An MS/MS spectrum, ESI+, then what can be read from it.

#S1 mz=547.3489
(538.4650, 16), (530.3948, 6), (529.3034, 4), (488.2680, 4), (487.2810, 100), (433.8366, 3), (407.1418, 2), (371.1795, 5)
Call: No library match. Ranked ion formulas (unconfirmed): C27H52N2O7P+ (41% of fragment height). Retention time: 13.7 min.

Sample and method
Organism: Homo sapiens
Instrument: LTQ Orbitrap Velos
Study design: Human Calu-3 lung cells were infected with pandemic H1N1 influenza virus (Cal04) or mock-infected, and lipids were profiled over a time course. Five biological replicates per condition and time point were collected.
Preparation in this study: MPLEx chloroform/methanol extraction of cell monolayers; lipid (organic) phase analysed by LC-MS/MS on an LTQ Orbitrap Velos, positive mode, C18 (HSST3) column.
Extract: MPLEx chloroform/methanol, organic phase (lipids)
Treatment: pandemic H1N1 influenza virus (Cal04)
Time: 0 h
Material: cultured lung cells, lipid extract
Method: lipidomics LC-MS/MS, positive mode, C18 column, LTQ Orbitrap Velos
Strain: Calu-3
Study: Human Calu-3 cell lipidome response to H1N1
